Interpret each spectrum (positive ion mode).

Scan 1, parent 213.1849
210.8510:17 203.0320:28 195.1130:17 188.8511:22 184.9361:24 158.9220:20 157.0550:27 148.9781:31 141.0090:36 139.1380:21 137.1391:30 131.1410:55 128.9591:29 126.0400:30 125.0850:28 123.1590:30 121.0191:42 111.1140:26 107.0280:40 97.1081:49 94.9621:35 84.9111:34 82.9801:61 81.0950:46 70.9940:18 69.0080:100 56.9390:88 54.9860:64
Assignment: Ion formula probably C13H25O2+. Much of the strong signal is not assigned to this ion. Retention time: 5.3 min.

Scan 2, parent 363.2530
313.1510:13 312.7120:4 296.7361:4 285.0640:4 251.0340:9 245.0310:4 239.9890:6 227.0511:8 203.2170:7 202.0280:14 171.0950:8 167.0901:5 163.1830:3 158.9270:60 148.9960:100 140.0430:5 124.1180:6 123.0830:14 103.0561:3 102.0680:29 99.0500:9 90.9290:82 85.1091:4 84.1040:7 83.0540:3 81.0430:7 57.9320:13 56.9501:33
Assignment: Ion formula probably C22H35O4+. This scan alone may not settle the call. Much of the strong signal is not assigned to this ion. Retention time: 5.3 min.

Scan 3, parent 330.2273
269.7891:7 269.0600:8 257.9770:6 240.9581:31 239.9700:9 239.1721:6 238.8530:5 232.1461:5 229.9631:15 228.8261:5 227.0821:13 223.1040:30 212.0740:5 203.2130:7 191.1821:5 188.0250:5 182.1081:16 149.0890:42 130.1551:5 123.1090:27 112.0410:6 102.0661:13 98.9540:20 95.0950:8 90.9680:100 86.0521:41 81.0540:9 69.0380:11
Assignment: Ion formula probably C17H32NO5+. This scan alone may not settle the call. Much of the strong signal is not assigned to this ion. Retention time: 5.3 min.

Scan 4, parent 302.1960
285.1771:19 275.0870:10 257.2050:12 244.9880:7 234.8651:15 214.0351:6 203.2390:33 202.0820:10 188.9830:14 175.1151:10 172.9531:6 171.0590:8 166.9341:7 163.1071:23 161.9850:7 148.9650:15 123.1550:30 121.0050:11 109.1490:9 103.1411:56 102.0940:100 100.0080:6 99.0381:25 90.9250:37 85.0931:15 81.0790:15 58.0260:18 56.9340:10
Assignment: Ion formula probably C15H28NO5+. Much of the strong signal is not assigned to this ion. Retention time: 5.3 min.

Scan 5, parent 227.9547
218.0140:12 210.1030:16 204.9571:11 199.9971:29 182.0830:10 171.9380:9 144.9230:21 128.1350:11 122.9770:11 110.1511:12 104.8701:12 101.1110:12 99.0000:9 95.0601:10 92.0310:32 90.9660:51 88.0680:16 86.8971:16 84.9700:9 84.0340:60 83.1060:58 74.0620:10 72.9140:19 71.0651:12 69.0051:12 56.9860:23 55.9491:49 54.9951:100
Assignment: Unknown. Retention time: 5.3 min.

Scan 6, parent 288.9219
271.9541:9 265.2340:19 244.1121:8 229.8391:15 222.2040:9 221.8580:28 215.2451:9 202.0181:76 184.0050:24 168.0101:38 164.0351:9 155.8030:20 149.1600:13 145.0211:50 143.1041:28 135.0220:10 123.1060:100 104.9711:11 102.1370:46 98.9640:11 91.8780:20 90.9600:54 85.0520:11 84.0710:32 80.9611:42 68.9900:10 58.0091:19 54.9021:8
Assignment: Likely inorganic or metal-containing ion. This scan alone may not settle the call. Confidence 0.78. Retention time: 5.3 min.

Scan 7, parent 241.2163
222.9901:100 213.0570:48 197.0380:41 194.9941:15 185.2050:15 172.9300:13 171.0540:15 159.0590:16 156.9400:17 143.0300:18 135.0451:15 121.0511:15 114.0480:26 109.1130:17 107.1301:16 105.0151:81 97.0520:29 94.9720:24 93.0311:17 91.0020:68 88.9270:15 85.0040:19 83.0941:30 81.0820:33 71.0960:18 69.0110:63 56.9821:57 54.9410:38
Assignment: Ion formula probably C15H29O2+. Much of the strong signal is not assigned to this ion. Retention time: 5.3 min.

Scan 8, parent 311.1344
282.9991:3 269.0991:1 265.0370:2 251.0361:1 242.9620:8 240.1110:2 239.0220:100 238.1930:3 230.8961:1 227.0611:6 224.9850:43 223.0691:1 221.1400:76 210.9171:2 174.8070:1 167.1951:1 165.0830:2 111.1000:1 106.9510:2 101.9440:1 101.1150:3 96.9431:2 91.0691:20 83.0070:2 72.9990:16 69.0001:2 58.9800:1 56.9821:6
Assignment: Likely siloxane background ion. This scan alone may not settle the call. Confidence 0.93. Retention time: 5.4 min.

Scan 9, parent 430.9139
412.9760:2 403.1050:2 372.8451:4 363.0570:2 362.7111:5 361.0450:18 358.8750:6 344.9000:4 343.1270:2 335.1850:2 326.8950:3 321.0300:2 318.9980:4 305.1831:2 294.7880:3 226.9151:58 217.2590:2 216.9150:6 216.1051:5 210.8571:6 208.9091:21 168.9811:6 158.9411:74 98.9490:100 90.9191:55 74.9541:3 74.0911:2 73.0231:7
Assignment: Likely inorganic or metal-containing ion. Confidence 0.65. Retention time: 5.4 min.

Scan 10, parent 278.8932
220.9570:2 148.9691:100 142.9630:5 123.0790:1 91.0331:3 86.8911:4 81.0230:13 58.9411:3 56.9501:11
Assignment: Likely inorganic or metal-containing ion. Confidence 0.65. Retention time: 5.4 min.

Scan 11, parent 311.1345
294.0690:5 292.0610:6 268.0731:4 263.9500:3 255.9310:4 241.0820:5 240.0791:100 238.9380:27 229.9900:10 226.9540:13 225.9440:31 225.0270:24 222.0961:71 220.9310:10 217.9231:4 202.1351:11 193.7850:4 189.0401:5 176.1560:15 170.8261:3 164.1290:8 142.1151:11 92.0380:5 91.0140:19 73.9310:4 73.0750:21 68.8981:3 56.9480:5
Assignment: Likely siloxane background ion. This scan alone may not settle the call. Confidence 0.93. Retention time: 5.4 min.

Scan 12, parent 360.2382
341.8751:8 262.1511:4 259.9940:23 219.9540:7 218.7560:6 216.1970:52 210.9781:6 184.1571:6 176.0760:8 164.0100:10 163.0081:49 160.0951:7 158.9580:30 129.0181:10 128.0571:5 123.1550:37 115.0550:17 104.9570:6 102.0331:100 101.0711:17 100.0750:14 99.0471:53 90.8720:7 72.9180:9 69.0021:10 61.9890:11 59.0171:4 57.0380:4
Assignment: Ion formula probably C18H34NO6+. Retention time: 5.4 min.

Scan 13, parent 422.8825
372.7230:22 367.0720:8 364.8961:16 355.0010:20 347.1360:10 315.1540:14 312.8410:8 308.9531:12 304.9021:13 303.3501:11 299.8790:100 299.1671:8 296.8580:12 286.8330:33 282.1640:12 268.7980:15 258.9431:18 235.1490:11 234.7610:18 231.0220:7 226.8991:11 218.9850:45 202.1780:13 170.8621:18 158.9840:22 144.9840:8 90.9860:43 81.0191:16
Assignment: Likely inorganic or metal-containing ion. Confidence 0.65. Retention time: 5.4 min.

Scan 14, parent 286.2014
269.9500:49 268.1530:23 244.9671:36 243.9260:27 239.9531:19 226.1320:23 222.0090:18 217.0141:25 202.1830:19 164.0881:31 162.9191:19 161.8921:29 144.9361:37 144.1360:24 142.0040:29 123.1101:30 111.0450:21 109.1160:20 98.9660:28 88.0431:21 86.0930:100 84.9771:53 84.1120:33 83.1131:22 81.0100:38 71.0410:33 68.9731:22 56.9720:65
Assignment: Ion formula probably C15H28NO4+. Much of the strong signal is not assigned to this ion. Retention time: 5.4 min.

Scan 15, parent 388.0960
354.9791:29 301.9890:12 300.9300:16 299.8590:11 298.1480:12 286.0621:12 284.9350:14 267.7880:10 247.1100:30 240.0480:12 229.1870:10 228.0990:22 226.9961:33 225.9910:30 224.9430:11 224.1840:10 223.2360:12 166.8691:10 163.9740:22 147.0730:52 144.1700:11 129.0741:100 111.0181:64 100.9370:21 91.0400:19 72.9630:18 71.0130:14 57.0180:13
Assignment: No annotation. Retention time: 5.4 min.

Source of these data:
Organism: Homo sapiens
Mass spectrometer: Orbitrap Eclipse
Study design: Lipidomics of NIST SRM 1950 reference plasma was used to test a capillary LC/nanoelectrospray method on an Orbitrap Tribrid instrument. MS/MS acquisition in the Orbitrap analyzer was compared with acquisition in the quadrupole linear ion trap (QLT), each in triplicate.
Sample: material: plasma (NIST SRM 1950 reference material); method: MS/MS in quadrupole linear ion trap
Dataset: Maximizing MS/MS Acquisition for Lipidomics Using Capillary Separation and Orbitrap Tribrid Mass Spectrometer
